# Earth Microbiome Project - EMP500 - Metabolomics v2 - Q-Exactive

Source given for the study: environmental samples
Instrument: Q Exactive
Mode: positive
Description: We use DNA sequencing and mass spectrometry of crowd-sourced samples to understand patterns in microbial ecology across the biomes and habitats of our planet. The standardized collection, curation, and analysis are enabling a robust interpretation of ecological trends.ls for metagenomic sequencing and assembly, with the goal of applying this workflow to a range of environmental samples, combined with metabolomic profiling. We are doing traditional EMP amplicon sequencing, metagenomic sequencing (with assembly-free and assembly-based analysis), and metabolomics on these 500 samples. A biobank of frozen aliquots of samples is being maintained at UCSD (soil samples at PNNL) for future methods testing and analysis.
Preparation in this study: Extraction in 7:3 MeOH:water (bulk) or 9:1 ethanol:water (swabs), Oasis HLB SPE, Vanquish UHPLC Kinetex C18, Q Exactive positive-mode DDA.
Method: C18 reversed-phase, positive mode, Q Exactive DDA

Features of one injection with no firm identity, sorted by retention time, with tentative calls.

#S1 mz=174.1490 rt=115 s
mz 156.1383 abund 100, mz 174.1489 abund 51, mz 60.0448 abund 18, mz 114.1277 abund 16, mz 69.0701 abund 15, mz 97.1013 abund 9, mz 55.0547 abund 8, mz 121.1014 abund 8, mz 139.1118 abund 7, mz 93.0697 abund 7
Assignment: Tentatively 9-aminononanoic acid, NCCCCCCCCC(=O)O (C9H19NO2, [M+H]+). Estimated probability 0.62.
Peak assignments: 55.0547 C4H7+ | 60.0448 C2H6NO+ | 69.0701 C5H9+ | 93.0697 C7H9+ (loss of C2H11NO2) | 97.1013 C7H13+ (loss of C2H7NO2) | 114.1277 C7H16N+ (loss of C2H4O2) | 139.1118 C9H15O+ (loss of H2O + NH3) | 156.1383 C9H18NO+ (loss of H2O) | 174.1489 C9H20NO2+ (precursor)
Candidates for C9H19NO2 [M+H]+, with the chance of each: 9-aminononanoic acid, NCCCCCCCCC(=O)O (0.62) | none of these (0.38)

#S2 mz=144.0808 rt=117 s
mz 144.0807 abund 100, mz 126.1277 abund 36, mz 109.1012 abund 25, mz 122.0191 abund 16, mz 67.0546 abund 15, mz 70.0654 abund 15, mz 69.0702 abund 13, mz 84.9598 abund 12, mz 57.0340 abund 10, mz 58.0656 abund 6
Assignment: Best ion formula, uncertain: C10H10N+. This spectrum alone may not be enough to confirm it.

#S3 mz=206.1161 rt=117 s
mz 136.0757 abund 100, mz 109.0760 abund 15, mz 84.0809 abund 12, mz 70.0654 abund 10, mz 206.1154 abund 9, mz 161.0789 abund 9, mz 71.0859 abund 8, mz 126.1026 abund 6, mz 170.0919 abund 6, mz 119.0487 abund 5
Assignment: Fragments with one fitting formula: 136.0757 C8H10NO+, 126.1026 C6H12N3+, 84.0809 C5H10N+, 71.0859 C5H11+, 70.0654 C4H8N+. Often a marker: 136.0757 (tyrosine immonium); isomers are possible.

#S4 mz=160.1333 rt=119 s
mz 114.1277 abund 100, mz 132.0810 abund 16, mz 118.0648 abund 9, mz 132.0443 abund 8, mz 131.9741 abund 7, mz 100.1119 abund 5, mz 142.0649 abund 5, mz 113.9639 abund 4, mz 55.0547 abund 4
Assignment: Composition C8H18NO2+; not identified further. A better scan would help confirm this. Estimated probability 0.98.
Peak assignments: 55.0547 C4H7+ | 100.1119 C6H14N+ (loss of C2H4O2) | 114.1277 C7H16N+ (loss of CH2O2)

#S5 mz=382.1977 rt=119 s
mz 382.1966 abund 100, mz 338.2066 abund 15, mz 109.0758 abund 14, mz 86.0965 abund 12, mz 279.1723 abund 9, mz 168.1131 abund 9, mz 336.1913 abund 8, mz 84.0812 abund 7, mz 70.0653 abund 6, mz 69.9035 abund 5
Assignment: Ion C18H28N3O6+, likely [M+H]+ of C18H27N3O6; structure open. A better scan would help confirm this. Estimated probability 0.83.
Peak assignments: 70.0653 C4H8N+ | 84.0812 C5H10N+ | 86.0965 C5H12N+ | 109.0758 C6H9N2+ | 168.1131 C8H14N3O+ | 336.1913 C17H26N3O4+ (loss of CH2O2) | 338.2066 C17H28N3O4+ (loss of CO2) | 382.1966 C18H28N3O6+ (precursor)
Candidates for C18H27N3O6 [M+H]+, with the chance of each: Tyr-Thr-Val, CC(C)C(NC(=O)C(NC(=O)C(N)Cc1ccc(O)cc1)C(C)O)C(=O)O (0.37) | Thr-Tyr-Val, CC(C)C(NC(=O)C(Cc1ccc(O)cc1)NC(=O)C(N)C(C)O)C(=O)O (0.04) | none of these (0.59)

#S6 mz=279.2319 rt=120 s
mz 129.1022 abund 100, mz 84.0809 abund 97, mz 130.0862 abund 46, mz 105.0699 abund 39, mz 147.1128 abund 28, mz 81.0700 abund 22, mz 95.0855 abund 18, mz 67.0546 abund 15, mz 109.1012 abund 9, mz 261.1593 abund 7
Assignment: Fragments with one fitting formula: 109.1012 C8H13+, 105.0699 C8H9+, 95.0855 C7H11+, 81.0700 C6H9+, 67.0546 C5H7+.

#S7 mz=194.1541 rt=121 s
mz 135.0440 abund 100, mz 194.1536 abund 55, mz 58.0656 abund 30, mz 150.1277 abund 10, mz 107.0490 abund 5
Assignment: Best ion formula, uncertain: C12H20NO+.

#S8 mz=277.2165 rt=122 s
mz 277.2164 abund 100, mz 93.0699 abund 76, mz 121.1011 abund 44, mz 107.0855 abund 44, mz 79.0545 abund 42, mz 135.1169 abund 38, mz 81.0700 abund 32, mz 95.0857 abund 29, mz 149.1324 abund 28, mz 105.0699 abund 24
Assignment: Fragments with one fitting formula: 149.1324 C11H17+, 135.1169 C10H15+, 107.0855 C8H11+, 105.0699 C8H9+, 95.0857 C7H11+, 93.0699 C7H9+, 81.0700 C6H9+, 79.0545 C6H7+.

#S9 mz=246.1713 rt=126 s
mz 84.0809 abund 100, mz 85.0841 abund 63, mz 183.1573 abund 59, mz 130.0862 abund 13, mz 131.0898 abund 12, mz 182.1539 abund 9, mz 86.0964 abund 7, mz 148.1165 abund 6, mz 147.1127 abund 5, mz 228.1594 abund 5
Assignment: Fragments with one fitting formula: 130.0862 C6H12NO2+, 86.0964 C5H12N+, 84.0809 C5H10N+. Often a marker: 84.0809 (lysine or pipecolate immonium); isomers are possible.

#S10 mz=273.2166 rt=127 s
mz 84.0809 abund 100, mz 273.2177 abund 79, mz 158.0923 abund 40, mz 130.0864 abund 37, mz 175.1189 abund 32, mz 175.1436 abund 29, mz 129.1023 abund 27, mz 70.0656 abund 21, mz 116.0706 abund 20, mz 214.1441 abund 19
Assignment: Losses from the precursor: C3H9N to 214.1441. Fragments with one fitting formula: 130.0864 C6H12NO2+, 129.1023 C6H13N2O+, 116.0706 C5H10NO2+, 84.0809 C5H10N+, 70.0656 C4H8N+. Often a marker: 84.0809 (lysine or pipecolate immonium), 70.0656 (proline immonium); isomers are possible.

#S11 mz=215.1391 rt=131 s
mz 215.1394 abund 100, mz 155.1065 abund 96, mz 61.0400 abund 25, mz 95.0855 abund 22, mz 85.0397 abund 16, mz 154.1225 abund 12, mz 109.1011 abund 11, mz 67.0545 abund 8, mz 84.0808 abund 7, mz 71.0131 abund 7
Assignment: Tentatively Dethiobiotin, CC1NC(=O)NC1CCCCCC(=O)O (C10H18N2O3, [M+H]+). Estimated probability 0.59.
Peak assignments: 67.0545 C5H7+ | 71.0131 C3H3O2+ | 84.0808 C5H10N+ | 85.0397 C3H5N2O+ | 95.0855 C7H11+ | 109.1011 C8H13+ | 154.1225 C9H16NO+ (loss of CH3NO2) | 155.1065 C9H15O2+ (loss of CH4N2O) | 215.1394 C10H19N2O3+ (precursor)
Candidates for C10H18N2O3 [M+H]+, with the chance of each: Dethiobiotin, CC1NC(=O)NC1CCCCCC(=O)O (0.59) | none of these (0.41)

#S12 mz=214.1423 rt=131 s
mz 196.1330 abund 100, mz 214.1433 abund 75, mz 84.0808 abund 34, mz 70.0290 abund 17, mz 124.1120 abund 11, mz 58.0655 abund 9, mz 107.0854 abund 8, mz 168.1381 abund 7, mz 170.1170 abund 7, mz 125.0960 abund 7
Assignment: Fragments with one fitting formula: 170.1170 C9H16NO2+, 168.1381 C10H18NO+, 125.0960 C8H13O+, 124.1120 C8H14N+, 107.0854 C8H11+, 84.0808 C5H10N+, 70.0290 C3H4NO+, 58.0655 C3H8N+. Often a marker: 84.0808 (lysine or pipecolate immonium); isomers are possible.

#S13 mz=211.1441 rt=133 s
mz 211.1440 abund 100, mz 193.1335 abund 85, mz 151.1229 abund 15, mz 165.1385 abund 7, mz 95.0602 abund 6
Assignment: Tentatively 8-(1H-imidazol-5-yl)octanoic acid, O=C(O)CCCCCCCc1cnc[nH]1 (C11H18N2O2, [M+H]+). Estimated probability 0.52.
Peak assignments: 95.0602 C5H7N2+ | 151.1229 C9H15N2+ (loss of C2H4O2) | 165.1385 C10H17N2+ (loss of CH2O2) | 193.1335 C11H17N2O+ (loss of H2O) | 211.1440 C11H19N2O2+ (precursor)
Candidates for C11H18N2O2 [M+H]+, with the chance of each: 8-(1H-imidazol-5-yl)octanoic acid, O=C(O)CCCCCCCc1cnc[nH]1 (0.52) | none of these (0.48)

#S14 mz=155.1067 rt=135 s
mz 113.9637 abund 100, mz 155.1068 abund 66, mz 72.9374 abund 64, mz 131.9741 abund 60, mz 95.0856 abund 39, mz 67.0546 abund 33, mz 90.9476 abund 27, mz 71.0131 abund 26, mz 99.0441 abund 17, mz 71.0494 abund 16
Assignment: Losses from the precursor: C4H8 to 99.0441, C2H4O2 to 95.0856. Fragments with one fitting formula: 99.0441 C5H7O2+, 95.0856 C7H11+, 71.0494 C4H7O+, 71.0131 C3H3O2+, 67.0546 C5H7+.

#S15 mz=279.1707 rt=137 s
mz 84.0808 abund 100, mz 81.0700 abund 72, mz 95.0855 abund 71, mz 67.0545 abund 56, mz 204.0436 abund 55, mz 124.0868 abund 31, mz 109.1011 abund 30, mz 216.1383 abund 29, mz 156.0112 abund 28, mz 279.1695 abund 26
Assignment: Ion C15H23N2O3+, likely [M+H]+ of C15H22N2O3; structure open. A better scan would help confirm this. Estimated probability 0.86.
Peak assignments: 67.0545 C5H7+ | 81.0700 C6H9+ | 84.0808 C5H10N+ | 95.0855 C7H11+ | 109.1011 C8H13+ | 216.1383 C14H18NO+ (loss of CH5NO2) | 279.1695 C15H23N2O3+ (precursor)
Candidates for C15H22N2O3 [M+H]+, with the chance of each: CC(=O)NCCCCNC(=O)CCc1ccccc1O (in silico) (0.11) | none of these (0.89)

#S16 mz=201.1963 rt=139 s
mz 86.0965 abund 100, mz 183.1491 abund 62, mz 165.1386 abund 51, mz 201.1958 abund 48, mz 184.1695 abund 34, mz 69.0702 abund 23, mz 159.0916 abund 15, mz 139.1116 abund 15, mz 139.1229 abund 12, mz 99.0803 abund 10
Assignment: Ion C11H25N2O+, likely [M+H]+ of C11H24N2O; structure open. A better scan would help confirm this. Estimated probability 0.89.
Peak assignments: 69.0702 C5H9+ | 86.0965 C5H12N+ | 99.0803 C6H11O+ | 139.1229 C8H15N2+ (loss of C3H10O) | 184.1695 C11H22NO+ (loss of NH3) | 201.1958 C11H25N2O+ (precursor)
Candidates for C11H24N2O [M+H]+, with the chance of each: N-(5-aminopentyl)hexanamide, CCCCCC(=O)NCCCCCN (in silico) (0.08) | N-(5-aminopentyl)-3,3-dimethylbutanamide, CC(C)(C)CC(=O)NCCCCCN (0.04) | none of these (0.88)

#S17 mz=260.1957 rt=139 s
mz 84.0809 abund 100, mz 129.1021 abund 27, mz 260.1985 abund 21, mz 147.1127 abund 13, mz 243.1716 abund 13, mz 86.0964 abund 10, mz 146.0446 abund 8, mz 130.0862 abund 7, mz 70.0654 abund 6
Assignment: [M+H]+ of C12H25N3O3; a weak lead is H-Lys-Leu-OH, CC(C)CC(NC(=O)C(N)CCCCN)C(=O)O or something close to it. Estimated probability 0.56.
Peak assignments: 70.0654 C4H8N+ | 84.0809 C5H10N+ | 86.0964 C5H12N+ | 129.1021 C6H13N2O+ | 130.0862 C6H12NO2+ | 147.1127 C6H15N2O2+ | 260.1985 C12H26N3O3+ (precursor)
Candidates for C12H25N3O3 [M+H]+, with the chance of each: H-Lys-Leu-OH, CC(C)CC(NC(=O)C(N)CCCCN)C(=O)O (0.56) | Lysyl-Isoleucine, CCC(C)C(NC(=O)C(N)CCCCN)C(=O)O (0.04) | none of these (0.40)

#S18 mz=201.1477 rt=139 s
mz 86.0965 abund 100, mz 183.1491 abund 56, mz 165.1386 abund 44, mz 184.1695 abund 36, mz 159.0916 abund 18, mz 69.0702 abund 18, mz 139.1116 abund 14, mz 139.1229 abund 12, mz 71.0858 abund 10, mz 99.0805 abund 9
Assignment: Fragments with one fitting formula: 139.1229 C8H15N2+, 139.1116 C9H15O+, 99.0805 C6H11O+, 71.0858 C5H11+, 69.0702 C5H9+.

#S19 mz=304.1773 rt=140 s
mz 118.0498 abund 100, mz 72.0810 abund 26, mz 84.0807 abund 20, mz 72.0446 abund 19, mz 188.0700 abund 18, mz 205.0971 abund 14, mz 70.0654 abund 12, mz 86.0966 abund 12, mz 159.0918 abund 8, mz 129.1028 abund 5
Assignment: Best ion formula, uncertain: C14H26NO6+. Estimated probability 0.62.
Peak assignments: 70.0654 C4H8N+ | 72.0446 C3H6NO+ | 72.0810 C4H10N+ | 84.0807 C5H10N+ | 86.0966 C5H12N+ | 118.0498 C4H8NO3+ | 188.0700 C11H10NO2+
Candidates for C14H25NO6 [M+H]+, with the chance of each: CC(C)(C)OC(=O)CN(CC(=O)O)CC(=O)OC(C)(C)C (0.23) | none of these (0.77)

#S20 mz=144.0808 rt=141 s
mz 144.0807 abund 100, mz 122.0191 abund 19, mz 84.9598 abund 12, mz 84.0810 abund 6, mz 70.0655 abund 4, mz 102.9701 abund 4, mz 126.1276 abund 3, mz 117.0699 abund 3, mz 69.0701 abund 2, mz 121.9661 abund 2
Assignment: Best ion formula, uncertain: C10H10N+.

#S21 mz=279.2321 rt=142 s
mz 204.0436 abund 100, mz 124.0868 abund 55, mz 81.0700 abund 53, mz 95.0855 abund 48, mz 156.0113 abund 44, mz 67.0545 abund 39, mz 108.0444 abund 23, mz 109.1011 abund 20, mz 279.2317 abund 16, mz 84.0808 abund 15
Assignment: Fragments with one fitting formula: 109.1011 C8H13+, 95.0855 C7H11+, 81.0700 C6H9+, 67.0545 C5H7+.

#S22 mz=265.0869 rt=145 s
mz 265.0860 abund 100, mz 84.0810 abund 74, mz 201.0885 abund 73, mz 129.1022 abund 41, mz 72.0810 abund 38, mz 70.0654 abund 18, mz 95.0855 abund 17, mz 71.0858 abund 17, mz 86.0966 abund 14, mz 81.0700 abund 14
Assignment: Fragments with one fitting formula: 129.1022 C6H13N2O+, 95.0855 C7H11+, 86.0966 C5H12N+, 84.0810 C5H10N+, 81.0700 C6H9+, 72.0810 C4H10N+, 71.0858 C5H11+, 70.0654 C4H8N+. Often a marker: 86.0966 (leucine or isoleucine immonium), 84.0810 (lysine or pipecolate immonium), 70.0654 (proline immonium); isomers are possible.

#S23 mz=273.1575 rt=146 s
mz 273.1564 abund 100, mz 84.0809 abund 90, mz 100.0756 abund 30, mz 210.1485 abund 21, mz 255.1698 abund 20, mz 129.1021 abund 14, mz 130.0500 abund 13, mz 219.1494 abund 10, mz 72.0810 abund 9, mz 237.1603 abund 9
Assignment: Ion C14H22N2NaO2+, likely [M+Na]+ of C14H22N2O2; structure open. Another ion of the same compound would help confirm this. Estimated probability 0.87.
Peak assignments: 72.0810 C4H10N+ | 84.0809 C5H10N+ | 100.0756 C5H10NO+ | 129.1021 C6H13N2O+ | 130.0500 C6H7N2Na+• | 210.1485 C12H20NO2+ (loss of C2H2NNa) | 219.1494 C13H19N2O+ (loss of CH3NaO) | 237.1603 C13H21N2O2+ (loss of CHNa) | 273.1564 C14H22N2NaO2+ (precursor)

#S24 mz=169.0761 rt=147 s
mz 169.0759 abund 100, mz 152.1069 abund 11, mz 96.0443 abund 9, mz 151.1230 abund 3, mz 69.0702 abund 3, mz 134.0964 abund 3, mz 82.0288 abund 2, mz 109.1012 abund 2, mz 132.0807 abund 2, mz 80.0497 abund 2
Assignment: Best ion formula, uncertain: C11H9N2+. Another ion of the same compound would help confirm this.

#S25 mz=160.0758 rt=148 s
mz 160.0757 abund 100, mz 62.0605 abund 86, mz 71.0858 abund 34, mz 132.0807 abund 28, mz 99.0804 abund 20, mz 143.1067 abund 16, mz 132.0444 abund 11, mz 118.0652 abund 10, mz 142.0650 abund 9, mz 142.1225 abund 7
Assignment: Composition C10H10NO+; not identified further.

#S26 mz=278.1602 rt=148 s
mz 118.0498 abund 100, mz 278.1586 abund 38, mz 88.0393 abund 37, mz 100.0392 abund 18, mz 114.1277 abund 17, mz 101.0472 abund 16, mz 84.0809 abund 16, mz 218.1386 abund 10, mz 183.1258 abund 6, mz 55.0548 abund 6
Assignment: Best ion formula, uncertain: C12H24NO6+. Another ion of the same compound would help confirm this. Estimated probability 0.61.
Peak assignments: 55.0548 C4H7+ | 218.1386 C10H20NO4+ (loss of C2H4O2) | 278.1586 C12H24NO6+ (precursor)

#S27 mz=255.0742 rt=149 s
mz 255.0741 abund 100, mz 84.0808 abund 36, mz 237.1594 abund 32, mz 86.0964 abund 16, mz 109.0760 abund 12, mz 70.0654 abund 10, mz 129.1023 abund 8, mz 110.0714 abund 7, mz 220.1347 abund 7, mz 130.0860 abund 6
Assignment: Best ion formula, uncertain: C9H16KN2O4+. Another ion of the same compound would help confirm this. Estimated probability 0.57.
Peak assignments: 70.0654 C4H8N+ | 84.0808 C5H10N+ | 86.0964 C5H12N+ | 109.0760 C6H9N2+ | 129.1023 C6H13N2O+ | 130.0860 C6H12NO2+ | 255.0741 C9H16KN2O4+ (precursor)

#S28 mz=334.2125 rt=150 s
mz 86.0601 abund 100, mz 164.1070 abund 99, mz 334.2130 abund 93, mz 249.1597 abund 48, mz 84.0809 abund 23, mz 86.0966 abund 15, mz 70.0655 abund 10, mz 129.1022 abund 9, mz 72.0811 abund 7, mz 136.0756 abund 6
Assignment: Ion C18H28N3O3+, likely [M+H]+ of C18H27N3O3; structure open. Estimated probability 0.78.
Peak assignments: 70.0655 C4H8N+ | 72.0811 C4H10N+ | 84.0809 C5H10N+ | 86.0601 C4H8NO+ | 86.0966 C5H12N+ | 129.1022 C6H13N2O+ | 136.0756 C8H10NO+ | 164.1070 C10H14NO+ | 249.1597 C14H21N2O2+ (loss of C4H7NO) | 334.2130 C18H28N3O3+ (precursor)

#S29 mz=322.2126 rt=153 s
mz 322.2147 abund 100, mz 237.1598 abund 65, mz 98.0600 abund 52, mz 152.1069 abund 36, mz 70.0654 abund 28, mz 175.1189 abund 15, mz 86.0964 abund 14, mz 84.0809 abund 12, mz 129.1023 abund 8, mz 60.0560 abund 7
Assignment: Formula candidates: C17H28N3O3+ (77% of fragment height). Top candidate: [M+H]+ of C17H27N3O3. Under C17H28N3O3+: fragment formulas: 237.1598 C13H21N2O2+, 152.1069 C9H14NO+, 129.1023 C6H13N2O+, 98.0600 C5H8NO+, 86.0964 C5H12N+, 84.0809 C5H10N+, 70.0654 C4H8N+.

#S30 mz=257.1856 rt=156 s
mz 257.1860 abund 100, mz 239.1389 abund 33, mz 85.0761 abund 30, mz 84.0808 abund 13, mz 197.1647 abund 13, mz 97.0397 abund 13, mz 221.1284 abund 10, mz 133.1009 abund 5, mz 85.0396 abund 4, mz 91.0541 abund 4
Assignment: Composition C13H25N2O3+; not identified further. A better scan would help confirm this. Estimated probability 0.91.
Peak assignments: 84.0808 C5H10N+ | 85.0396 C3H5N2O+ | 85.0761 C4H9N2+ | 91.0541 C7H7+ | 97.0397 C4H5N2O+ | 197.1647 C11H21N2O+ (loss of C2H4O2) | 257.1860 C13H25N2O3+ (precursor)

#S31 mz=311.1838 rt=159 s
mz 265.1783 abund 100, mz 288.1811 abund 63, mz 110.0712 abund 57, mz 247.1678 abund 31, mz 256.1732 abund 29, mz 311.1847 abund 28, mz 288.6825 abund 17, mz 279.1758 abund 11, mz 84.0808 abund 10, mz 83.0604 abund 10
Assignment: Losses from the precursor: CH2O2 to 265.1783, CH2O2 + H2O to 247.1678. Fragments with one fitting formula: 110.0712 C5H8N3+, 84.0808 C5H10N+, 83.0604 C4H7N2+. Often a marker: 110.0712 (histidine immonium); isomers are possible.

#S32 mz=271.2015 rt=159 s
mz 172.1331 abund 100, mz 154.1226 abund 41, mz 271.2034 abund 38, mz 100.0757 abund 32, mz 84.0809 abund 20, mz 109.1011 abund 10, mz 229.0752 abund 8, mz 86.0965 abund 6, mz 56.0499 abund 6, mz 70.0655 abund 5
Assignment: Ion C14H27N2O3+, likely [M+H]+ of C14H26N2O3; structure open. Estimated probability 0.82.
Peak assignments: 56.0499 C3H6N+ | 70.0655 C4H8N+ | 84.0809 C5H10N+ | 86.0965 C5H12N+ | 100.0757 C5H10NO+ | 109.1011 C8H13+ | 154.1226 C9H16NO+ | 172.1331 C9H18NO2+ (loss of C5H9NO) | 271.2034 C14H27N2O3+ (precursor)
Candidates for C14H26N2O3 [M+H]+, with the chance of each: 2-[1-[(5-aminopentanoylamino)methyl]cyclohexyl]acetic acid, NCCCCC(=O)NCC1(CC(=O)O)CCCCC1 (0.09) | CC(C)C(NC(=O)CC1(CN)CCCCC1)C(=O)O (0.05) | none of these (0.86)

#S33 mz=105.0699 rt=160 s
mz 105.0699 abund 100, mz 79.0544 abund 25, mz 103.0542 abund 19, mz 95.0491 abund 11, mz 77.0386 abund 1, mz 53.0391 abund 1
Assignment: Composition C8H9+; not identified further.

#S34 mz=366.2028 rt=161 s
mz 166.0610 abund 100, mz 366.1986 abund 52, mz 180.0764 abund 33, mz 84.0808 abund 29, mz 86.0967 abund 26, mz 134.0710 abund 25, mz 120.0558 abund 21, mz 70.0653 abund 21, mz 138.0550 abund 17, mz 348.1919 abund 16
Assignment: Losses from the precursor: H2O to 348.1919. Formula candidates: C18H28N3O5+ (100% of fragment height). Top candidate: [M+H]+ of C18H27N3O5. Under C18H28N3O5+: fragments: 348.1919 C18H26N3O4+, 180.0764 C8H10N3O2+, 166.0610 C7H8N3O2+, 138.0550 C7H8NO2+, 134.0710 C7H8N3+, 120.0558 C6H6N3+, 86.0967 C5H12N+, 84.0808 C5H10N+, 70.0653 C4H8N+.
